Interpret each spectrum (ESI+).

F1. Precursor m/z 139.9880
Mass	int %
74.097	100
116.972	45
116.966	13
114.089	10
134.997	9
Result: Likely inorganic or metal-containing ion. A better scan would help confirm this. Retention 949 s.

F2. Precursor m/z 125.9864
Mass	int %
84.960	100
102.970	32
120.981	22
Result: Probably not a sample metabolite as such: calcium adduct ion, CaC3H4NO2+. Retention 941 s.

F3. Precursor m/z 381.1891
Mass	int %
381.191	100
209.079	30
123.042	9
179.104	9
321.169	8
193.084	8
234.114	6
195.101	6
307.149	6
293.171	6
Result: Ion C18H30NaO7+, likely [M+Na]+ of C18H30O7; structure open. Retention 884 s.
Assigned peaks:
  m/z 123.042 C5H8NaO2+
  m/z 179.104 C9H16NaO2+
  m/z 193.084 C9H14NaO3+
  m/z 209.079 C9H14NaO4+
  m/z 381.191 precursor

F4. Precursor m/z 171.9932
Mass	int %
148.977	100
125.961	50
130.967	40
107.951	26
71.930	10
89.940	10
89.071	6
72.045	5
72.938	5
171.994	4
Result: Probably not a sample metabolite as such: iron adduct ion, FeC4H8N2O2+. Retention 950 s.

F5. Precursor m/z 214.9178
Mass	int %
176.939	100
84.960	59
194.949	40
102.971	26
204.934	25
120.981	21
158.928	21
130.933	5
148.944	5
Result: Likely inorganic or metal-containing ion. Retention 949 s.

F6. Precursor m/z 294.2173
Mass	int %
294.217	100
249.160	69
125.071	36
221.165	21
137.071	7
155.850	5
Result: Neutral losses: C2H7N to 249.160. Tentative formulas, best first: C16H28N3O2+, score 0.65. Assuming C16H28N3O2+: main product ions: 249.160 C14H21N2O2+, 221.165 C13H21N2O+, 137.071 C7H9N2O+, 125.071 C6H9N2O+. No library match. Retention 890 s.

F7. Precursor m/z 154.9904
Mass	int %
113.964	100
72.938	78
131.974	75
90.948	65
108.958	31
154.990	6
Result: Likely inorganic or metal-containing ion. Retention 942 s.

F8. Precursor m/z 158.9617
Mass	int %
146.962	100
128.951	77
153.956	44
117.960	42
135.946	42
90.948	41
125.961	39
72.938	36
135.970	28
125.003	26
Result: Likely inorganic or metal-containing ion. Retention 933 s.

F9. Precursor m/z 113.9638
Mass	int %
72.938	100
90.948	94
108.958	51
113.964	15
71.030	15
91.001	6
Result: Probably not a sample metabolite as such: iron adduct ion, FeC2H4NO+. Retention 941 s.

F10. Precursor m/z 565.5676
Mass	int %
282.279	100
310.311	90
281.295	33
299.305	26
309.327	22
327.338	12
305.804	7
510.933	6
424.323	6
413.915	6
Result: [M+H]+ of C36H72N2O2; probably N-[2-(hexadecanoylamino)ethyl]octadecanamide, CCCCCCCCCCCCCCCCCC(=O)NCCNC(=O)CCCCCCCCCCCCCCC or a near isomer. Retention 870 s.
Candidates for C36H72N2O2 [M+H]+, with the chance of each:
  N-[2-(hexadecanoylamino)ethyl]octadecanamide, CCCCCCCCCCCCCCCCCC(=O)NCCNC(=O)CCCCCCCCCCCCCCC, p=0.72
  not listed, p=0.28
Assigned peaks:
  m/z 281.295 C18H37N2+
  m/z 282.279 C18H36NO+
  m/z 299.305 C18H39N2O+
  m/z 309.327 C20H41N2+
  m/z 310.311 C20H40NO+
  m/z 327.338 C20H43N2O+

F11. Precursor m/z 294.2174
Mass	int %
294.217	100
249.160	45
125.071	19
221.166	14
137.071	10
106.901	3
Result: Neutral losses: C2H7N to 249.160. Tentative formulas, best first: C16H28N3O2+, score 0.68. Assuming C16H28N3O2+: peaks explained: 249.160 C14H21N2O2+, 221.166 C13H21N2O+, 137.071 C7H9N2O+, 125.071 C6H9N2O+. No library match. Retention 871 s.

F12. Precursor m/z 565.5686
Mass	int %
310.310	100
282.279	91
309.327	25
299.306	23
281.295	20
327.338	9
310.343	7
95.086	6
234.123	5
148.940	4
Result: [M+H]+ of C36H72N2O2; probably N-[2-(hexadecanoylamino)ethyl]octadecanamide, CCCCCCCCCCCCCCCCCC(=O)NCCNC(=O)CCCCCCCCCCCCCCC or a near isomer. Class: Fatty Acyls. Retention 870 s.
Candidates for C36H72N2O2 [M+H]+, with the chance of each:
  N-[2-(hexadecanoylamino)ethyl]octadecanamide, CCCCCCCCCCCCCCCCCC(=O)NCCNC(=O)CCCCCCCCCCCCCCC, p=0.73
  not listed, p=0.27
Assigned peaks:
  m/z 95.086 C7H11+
  m/z 281.295 C18H37N2+
  m/z 282.279 C18H36NO+
  m/z 299.306 C18H39N2O+
  m/z 309.327 C20H41N2+
  m/z 310.310 C20H40NO+
  m/z 327.338 C20H43N2O+

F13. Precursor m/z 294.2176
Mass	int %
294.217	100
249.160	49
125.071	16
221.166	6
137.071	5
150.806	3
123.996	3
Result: Neutral losses: C2H7N to 249.160. Tentative formulas, best first: C16H28N3O2+, score 0.72. If right, neutral C16H27N3O2, [M+H]+. Assuming C16H28N3O2+: fragment formulas: 249.160 C14H21N2O2+, 221.166 C13H21N2O+, 137.071 C7H9N2O+, 125.071 C6H9N2O+. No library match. Retention 880 s.

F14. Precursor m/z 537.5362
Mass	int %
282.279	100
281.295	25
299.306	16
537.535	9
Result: [M+H]+ of C34H68N2O2; probably N-[2-(hexadecanoylamino)ethyl]hexadecanamide, CCCCCCCCCCCCCCCC(=O)NCCNC(=O)CCCCCCCCCCCCCCC or a near isomer. Class: Fatty Acyls. Retention 910 s.
Candidates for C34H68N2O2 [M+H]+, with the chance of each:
  N-[2-(hexadecanoylamino)ethyl]hexadecanamide, CCCCCCCCCCCCCCCC(=O)NCCNC(=O)CCCCCCCCCCCCCCC, p=0.72
  2-hexyl-N-[2-(2-hexyldecanoylamino)ethyl]decanamide, CCCCCCCCC(CCCCCC)C(=O)NCCNC(=O)C(CCCCCC)CCCCCCCC, p=0.04
  not listed, p=0.24
Assigned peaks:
  m/z 281.295 C18H37N2+
  m/z 282.279 C18H36NO+
  m/z 299.306 C18H39N2O+
  m/z 537.535 precursor

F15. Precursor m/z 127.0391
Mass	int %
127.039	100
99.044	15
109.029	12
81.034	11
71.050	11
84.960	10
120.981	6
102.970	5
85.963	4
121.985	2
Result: Composition C6H7O3+; not identified further. A better scan would help confirm this. Retention 943 s.
Assigned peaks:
  m/z 71.050 C4H7O+
  m/z 81.034 C5H5O+
  m/z 99.044 C5H7O2+
  m/z 109.029 C6H5O2+
  m/z 127.039 precursor

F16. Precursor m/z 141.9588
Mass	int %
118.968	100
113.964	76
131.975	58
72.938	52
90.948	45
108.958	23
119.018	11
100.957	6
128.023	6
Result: Likely inorganic or metal-containing ion. Retention 939 s.

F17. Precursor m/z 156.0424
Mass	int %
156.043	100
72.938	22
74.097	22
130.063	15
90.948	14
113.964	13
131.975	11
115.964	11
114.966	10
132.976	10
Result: Likely inorganic or metal-containing ion. A better scan would help confirm this. Retention 938 s.

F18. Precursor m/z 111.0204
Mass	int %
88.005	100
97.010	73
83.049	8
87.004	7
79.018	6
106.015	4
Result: No formula scored well. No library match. Retention 948 s.

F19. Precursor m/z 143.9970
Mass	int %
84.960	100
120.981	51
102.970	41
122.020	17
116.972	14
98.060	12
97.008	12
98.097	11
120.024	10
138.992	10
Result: Likely inorganic or metal-containing ion. Retention 944 s.

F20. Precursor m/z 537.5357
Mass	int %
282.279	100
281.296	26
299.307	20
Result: [M+H]+ of C34H68N2O2; probably N-[2-(hexadecanoylamino)ethyl]hexadecanamide, CCCCCCCCCCCCCCCC(=O)NCCNC(=O)CCCCCCCCCCCCCCC or a near isomer. Class: Fatty Acyls. Retention 882 s.
Candidates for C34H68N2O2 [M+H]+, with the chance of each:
  N-[2-(hexadecanoylamino)ethyl]hexadecanamide, CCCCCCCCCCCCCCCC(=O)NCCNC(=O)CCCCCCCCCCCCCCC, p=0.72
  2-hexyl-N-[2-(2-hexyldecanoylamino)ethyl]decanamide, CCCCCCCCC(CCCCCC)C(=O)NCCNC(=O)C(CCCCCC)CCCCCCCC, p=0.04
  not listed, p=0.24
Assigned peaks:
  m/z 281.296 C18H37N2+
  m/z 282.279 C18H36NO+
  m/z 299.307 C18H39N2O+

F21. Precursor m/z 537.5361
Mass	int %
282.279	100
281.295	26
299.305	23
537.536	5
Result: [M+H]+ of C34H68N2O2; probably N-[2-(hexadecanoylamino)ethyl]hexadecanamide, CCCCCCCCCCCCCCCC(=O)NCCNC(=O)CCCCCCCCCCCCCCC or a near isomer. Class: Fatty Acyls. Retention 892 s.
Candidates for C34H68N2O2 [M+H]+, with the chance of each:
  N-[2-(hexadecanoylamino)ethyl]hexadecanamide, CCCCCCCCCCCCCCCC(=O)NCCNC(=O)CCCCCCCCCCCCCCC, p=0.73
  2-hexyl-N-[2-(2-hexyldecanoylamino)ethyl]decanamide, CCCCCCCCC(CCCCCC)C(=O)NCCNC(=O)C(CCCCCC)CCCCCCCC, p=0.04
  not listed, p=0.23
Assigned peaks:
  m/z 281.295 C18H37N2+
  m/z 282.279 C18H36NO+
  m/z 299.305 C18H39N2O+
  m/z 537.536 precursor

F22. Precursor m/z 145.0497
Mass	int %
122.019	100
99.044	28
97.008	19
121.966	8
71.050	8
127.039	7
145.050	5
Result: Composition C6H9O4+; not identified further. Much of the strong signal is not assigned to this ion. Retention 945 s.

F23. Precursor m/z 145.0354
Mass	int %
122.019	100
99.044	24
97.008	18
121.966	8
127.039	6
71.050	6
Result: Small ions: 99.044 C5H7O2+, 71.050 C4H7O+. No formula scored well. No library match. Retention 943 s.

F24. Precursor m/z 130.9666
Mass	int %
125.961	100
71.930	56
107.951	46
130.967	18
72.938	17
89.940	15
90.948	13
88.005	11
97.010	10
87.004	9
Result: Likely inorganic or metal-containing ion. Retention 947 s.

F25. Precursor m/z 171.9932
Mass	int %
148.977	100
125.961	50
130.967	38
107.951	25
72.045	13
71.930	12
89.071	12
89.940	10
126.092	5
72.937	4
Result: Probably not a sample metabolite as such: iron adduct ion, FeC4H8N2O2+. Retention 941 s.

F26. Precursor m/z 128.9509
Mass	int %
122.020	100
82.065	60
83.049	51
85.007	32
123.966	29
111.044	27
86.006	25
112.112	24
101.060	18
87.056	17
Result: No formula scored well. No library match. Retention 936 s.

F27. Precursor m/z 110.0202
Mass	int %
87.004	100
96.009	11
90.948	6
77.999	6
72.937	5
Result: Probably not a sample metabolite as such: magnesium adduct ion, MgC2H4N3O+. Retention 940 s.

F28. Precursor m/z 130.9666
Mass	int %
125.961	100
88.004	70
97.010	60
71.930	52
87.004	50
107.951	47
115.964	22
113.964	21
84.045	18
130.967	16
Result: Probably not a sample metabolite as such: iron adduct ion, FeC2H5NO2+. Retention 938 s.

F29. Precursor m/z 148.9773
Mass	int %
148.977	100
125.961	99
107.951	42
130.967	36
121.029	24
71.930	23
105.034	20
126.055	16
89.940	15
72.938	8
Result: Probably not a sample metabolite as such: iron adduct ion, FeC2H7NO3+. Retention 946 s.

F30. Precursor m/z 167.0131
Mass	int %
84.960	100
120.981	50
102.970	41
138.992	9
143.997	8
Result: Likely inorganic or metal-containing ion. Retention 942 s.

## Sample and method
MS platform: Q Exactive
Study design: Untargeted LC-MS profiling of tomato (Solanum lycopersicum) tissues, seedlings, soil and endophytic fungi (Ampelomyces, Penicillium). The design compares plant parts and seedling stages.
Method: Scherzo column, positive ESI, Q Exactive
Run type: pooled QC
Study: Tomato Endophyte Positive Mode
Keywords: Tomato, Endophyte
MassIVE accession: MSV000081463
